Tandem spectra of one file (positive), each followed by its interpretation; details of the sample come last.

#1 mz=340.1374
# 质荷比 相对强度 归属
216.101 12 C13H14NO2+
220.096 12 C12H14NO3+
234.112 13 C13H16NO3+
244.097 14 C14H14NO3+ loss of C2H8O4
248.090 15
248.127 13 C14H18NO3+ loss of C2H4O4
262.106 19 C14H16NO4+ loss of C2H6O3
266.138 14 C14H20NO4+ loss of C2H2O3
276.087 13 C14H14NO5+ loss of C2H8O2
276.124 18 C15H18NO4+ loss of CH2O2 + H2O
280.119 15 C14H18NO5+ loss of C2H4O2
280.156 15
290.103 20 C15H16NO5+ loss of CH6O2
294.098 21 C14H16NO6+ loss of C2H6O
294.135 27 C15H20NO5+ loss of CH2O2
294.170 11
304.119 24 C16H18NO5+ loss of 2 H2O
304.156 12
305.108 11
308.077 10
308.115 22
308.157 13
322.093 29
322.130 59 C16H20NO6+ loss of H2O
322.166 41
322.203 11
323.121 25
340.142 100 precursor
Result: Likely formula C16H21NO7 ([M+H]+, ion C16H22NO7+). Estimated probability 0.88. Retention 2.5 min.

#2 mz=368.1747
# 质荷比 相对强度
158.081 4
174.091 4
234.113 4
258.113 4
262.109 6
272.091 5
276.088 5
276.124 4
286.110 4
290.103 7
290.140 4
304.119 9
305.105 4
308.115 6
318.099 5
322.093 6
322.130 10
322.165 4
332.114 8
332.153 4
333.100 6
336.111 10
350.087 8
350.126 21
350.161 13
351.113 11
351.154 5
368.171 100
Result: Losses from the precursor: 2 H2O to 332.153. Low-mass fragments fit 158.081 C7H12NO3+. Retention 2.4 min.

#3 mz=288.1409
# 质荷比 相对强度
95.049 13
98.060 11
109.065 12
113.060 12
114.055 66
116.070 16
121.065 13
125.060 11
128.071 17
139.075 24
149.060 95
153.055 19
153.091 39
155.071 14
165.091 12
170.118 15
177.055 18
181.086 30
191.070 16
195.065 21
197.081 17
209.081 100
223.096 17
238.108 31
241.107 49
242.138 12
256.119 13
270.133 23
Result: Low-mass fragments fit 121.065 C8H9O+, 116.070 C5H10NO2+, 109.065 C7H9O+, 98.060 C5H8NO+, 95.049 C6H7O+. Retention 2.5 min.

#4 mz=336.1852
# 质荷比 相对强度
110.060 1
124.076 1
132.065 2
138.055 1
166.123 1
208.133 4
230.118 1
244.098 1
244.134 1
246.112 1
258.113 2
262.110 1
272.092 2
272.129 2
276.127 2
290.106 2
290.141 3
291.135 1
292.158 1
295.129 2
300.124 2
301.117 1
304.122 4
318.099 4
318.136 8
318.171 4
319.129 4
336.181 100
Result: Low-mass fragments fit 132.065 C5H10NO3+, 110.060 C6H8NO+. Retention 2.4 min.

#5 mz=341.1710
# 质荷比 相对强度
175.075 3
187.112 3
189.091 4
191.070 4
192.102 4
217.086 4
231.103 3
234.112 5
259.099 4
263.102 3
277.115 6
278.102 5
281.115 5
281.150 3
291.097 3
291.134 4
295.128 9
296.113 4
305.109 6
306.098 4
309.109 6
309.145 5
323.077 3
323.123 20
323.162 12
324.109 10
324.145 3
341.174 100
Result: Losses from the precursor: NH3 to 324.145, H2O to 323.162, CH4O to 309.145, C2H7N to 296.113. Retention 2.3 min.

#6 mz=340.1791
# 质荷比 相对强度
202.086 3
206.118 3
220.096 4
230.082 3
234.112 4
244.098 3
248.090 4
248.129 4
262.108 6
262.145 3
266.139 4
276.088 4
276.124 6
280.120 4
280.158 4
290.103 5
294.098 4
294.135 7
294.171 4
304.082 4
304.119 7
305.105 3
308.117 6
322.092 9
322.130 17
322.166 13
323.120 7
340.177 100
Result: Losses from the precursor: C2H4O2 to 280.158. Retention 2.5 min.

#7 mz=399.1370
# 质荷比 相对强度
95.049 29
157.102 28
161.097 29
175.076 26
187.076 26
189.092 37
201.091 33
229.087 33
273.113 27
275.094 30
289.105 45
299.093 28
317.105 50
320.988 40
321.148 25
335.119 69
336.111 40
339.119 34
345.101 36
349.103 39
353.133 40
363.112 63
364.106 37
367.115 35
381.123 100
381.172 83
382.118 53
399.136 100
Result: Low-mass fragments fit 157.102 C12H13+, 95.049 C6H7O+. Retention 2.3 min.

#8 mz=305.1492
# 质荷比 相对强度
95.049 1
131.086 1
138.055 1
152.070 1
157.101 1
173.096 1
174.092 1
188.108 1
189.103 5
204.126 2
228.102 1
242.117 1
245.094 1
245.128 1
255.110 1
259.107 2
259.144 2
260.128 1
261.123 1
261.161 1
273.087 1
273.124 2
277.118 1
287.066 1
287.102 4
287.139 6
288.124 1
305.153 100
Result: Losses from the precursor: H2O to 287.139, CH4O to 273.124, CH2O2 to 259.144, C2H6O to 259.107. Low-mass fragments fit 157.101 C12H13+, 131.086 C10H11+. Retention 2.4 min.

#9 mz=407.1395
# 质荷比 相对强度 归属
151.086 5
174.091 4
269.082 5
270.112 4
283.096 4
287.101 5
297.115 4
301.118 4
315.131 6
317.112 5
317.147 4
329.112 9
329.149 4
333.110 5
343.084 4
343.126 12
345.144 5
347.126 7
357.108 5
361.138 15 C20H23FO3P+ loss of CH2O2
371.119 12 C21H21FO3P+ loss of 2 H2O
371.164 4
375.115 12 C20H21FO4P+ loss of CH4O
375.157 6
389.132 41 C21H23FO4P+ loss of H2O
389.174 14
390.126 7
407.144 100 precursor
Result: Ion formula probably C21H25FO5P+. This scan alone may not settle the call. Estimated probability 0.68. Retention 2.4 min.

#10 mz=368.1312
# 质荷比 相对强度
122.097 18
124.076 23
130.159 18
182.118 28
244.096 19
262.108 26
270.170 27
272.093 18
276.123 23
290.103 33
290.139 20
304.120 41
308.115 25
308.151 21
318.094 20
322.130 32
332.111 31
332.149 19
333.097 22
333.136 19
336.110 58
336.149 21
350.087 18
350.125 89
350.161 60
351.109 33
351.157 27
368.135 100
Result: Losses from the precursor: 2 H2O to 332.111. Low-mass fragments fit 130.159 C8H20N+, 124.076 C7H10NO+, 122.097 C8H12N+. Retention 2.6 min.

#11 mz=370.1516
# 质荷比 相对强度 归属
169.050 20 C8H9O4+
232.096 16 C13H14NO3+
246.112 16 C14H16NO3+
250.105 16
260.093 17 C14H14NO4+
264.087 18 C13H14NO5+
273.146 20
278.103 20 C14H16NO5+ loss of C3H8O3
289.108 24 C16H17O5+ loss of CH7NO3
292.083 20
292.117 24 C15H18NO5+ loss of C2H6O3
306.099 28 C15H16NO6+ loss of C2H8O2
306.135 25 C16H20NO5+ loss of CH2O2 + H2O
307.119 22 C16H19O6+ loss of CH5NO2
310.130 17 C15H20NO6+ loss of C2H4O2
317.103 17 C17H17O6+ loss of 2 H2O + NH3
320.114 24 C16H18NO6+ loss of CH6O2
324.109 23 C15H18NO7+ loss of C2H6O
324.145 22 C16H22NO6+ loss of CH2O2
334.097 20
334.128 25 C17H20NO6+ loss of 2 H2O
335.115 43
338.121 22
352.104 32
352.140 54 C17H22NO7+ loss of H2O
352.177 39
353.125 58
370.149 100 precursor
Result: Ion formula C17H24NO8+; adduct and structure open. Estimated probability 0.99. Retention 2.5 min.

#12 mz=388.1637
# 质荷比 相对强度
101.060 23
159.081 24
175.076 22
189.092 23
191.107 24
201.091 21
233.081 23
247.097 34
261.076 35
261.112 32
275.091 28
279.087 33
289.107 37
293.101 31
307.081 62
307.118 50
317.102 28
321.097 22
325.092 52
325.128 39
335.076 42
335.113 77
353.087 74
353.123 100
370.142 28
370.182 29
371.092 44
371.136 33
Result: Low-mass fragments fit 101.060 C5H9O2+. Retention 2.4 min.

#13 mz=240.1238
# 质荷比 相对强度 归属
120.081 5 C8H10N+
122.096 5 C8H12N+
134.097 5 C9H12N+
136.076 5 C8H10NO+
148.076 47 C9H10NO+ loss of C3H8O3
154.050 22 C7H8NO3+ loss of C5H10O
162.091 10 C10H12NO+ loss of C2H6O3
166.086 7 C9H12NO2+ loss of C3H6O2
175.063 6
176.071 10 C10H10NO2+ loss of C2H8O2
178.123 6 C11H16NO+ loss of CH2O3
180.066 6 C9H10NO3+ loss of C3H8O
180.102 19 C10H14NO2+ loss of C2H4O2
190.086 74 C11H12NO2+ loss of CH6O2
194.081 8 C10H12NO3+ loss of C2H6O
194.117 21 C11H16NO2+ loss of CH2O2
194.154 5
204.102 6 C12H14NO2+ loss of 2 H2O
208.024 18
208.060 13
208.095 19
208.134 5
222.041 12
222.078 10
222.111 30
222.148 19
222.186 5
240.124 100 precursor
Result: Likely formula C12H17NO4 ([M+H]+, ion C12H18NO4+). Estimated probability 0.83. Retention 2.3 min.

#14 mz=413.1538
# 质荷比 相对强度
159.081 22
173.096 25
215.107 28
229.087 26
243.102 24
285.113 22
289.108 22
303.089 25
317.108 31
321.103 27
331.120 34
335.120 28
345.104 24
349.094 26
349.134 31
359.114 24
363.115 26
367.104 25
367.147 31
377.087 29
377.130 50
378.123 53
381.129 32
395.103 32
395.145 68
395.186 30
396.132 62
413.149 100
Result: Losses from the precursor: CH2O2 to 367.147. Retention 2.4 min.

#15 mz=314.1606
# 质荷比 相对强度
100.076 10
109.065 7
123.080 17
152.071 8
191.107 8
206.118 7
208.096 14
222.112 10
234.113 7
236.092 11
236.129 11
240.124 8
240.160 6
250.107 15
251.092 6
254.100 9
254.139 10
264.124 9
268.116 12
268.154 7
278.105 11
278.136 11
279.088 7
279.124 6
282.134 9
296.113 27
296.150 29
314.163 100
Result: Losses from the precursor: H2O to 296.150, CH4O to 282.134, CH2O2 to 268.154, C2H4O2 to 254.139. Low-mass fragments fit 152.071 C8H10NO2+, 123.080 C8H11O+, 109.065 C7H9O+, 100.076 C5H10NO+. Retention 2.4 min.

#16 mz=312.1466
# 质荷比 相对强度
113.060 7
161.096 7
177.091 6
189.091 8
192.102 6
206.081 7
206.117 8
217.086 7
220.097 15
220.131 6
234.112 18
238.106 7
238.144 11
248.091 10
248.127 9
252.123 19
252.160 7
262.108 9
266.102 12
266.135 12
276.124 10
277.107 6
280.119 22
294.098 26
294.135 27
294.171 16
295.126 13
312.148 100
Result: Losses from the precursor: H2O to 294.135, CH4O to 280.119. Low-mass fragments fit 113.060 C6H9O2+. Retention 2.5 min.

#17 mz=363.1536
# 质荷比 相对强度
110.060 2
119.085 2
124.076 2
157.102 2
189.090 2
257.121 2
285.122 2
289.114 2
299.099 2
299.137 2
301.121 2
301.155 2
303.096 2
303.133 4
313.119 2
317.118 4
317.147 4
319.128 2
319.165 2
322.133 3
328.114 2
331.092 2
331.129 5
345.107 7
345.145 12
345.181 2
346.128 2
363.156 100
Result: Losses from the precursor: CO2 to 319.165, CH2O2 to 317.147, C2H4O2 to 303.133, CH2O2 + H2O to 299.137. Low-mass fragments fit 157.102 C12H13+, 124.076 C7H10NO+, 119.085 C9H11+. Retention 2.4 min.

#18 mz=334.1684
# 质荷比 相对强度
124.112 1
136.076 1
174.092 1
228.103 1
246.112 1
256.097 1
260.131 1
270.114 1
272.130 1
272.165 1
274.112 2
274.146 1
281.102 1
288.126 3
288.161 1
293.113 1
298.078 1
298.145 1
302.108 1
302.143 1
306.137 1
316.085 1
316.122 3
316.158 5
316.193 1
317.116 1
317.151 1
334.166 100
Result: Losses from the precursor: H2O to 316.158, C2H4 to 306.137, CH4O to 302.143, C2H6O to 288.126. Low-mass fragments fit 136.076 C8H10NO+, 124.112 C8H14N+. Commonly read as 136.076 (tyrosine immonium), though other structures fit. Retention 2.5 min.

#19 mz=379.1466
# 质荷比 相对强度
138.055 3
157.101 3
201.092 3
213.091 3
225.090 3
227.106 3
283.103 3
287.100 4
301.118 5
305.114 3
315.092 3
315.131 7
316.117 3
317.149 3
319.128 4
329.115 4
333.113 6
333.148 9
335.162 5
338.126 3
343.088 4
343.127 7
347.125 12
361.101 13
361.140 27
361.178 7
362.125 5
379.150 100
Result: Losses from the precursor: CH2O2 + H2O to 315.131. Low-mass fragments fit 157.101 C12H13+, 138.055 C7H8NO2+. Retention 2.3 min.

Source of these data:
Source given for the study: environmental samples
Instrument: Q Exactive
Study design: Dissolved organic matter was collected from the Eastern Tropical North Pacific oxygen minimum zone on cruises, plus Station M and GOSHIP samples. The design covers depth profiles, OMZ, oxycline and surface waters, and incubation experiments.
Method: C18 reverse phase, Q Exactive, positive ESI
Setting: Station M
Material: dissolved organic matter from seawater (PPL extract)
Extract: solid phase extraction (PPL), methanol
Data set: Lab ETNP 2017 and 2018
Repository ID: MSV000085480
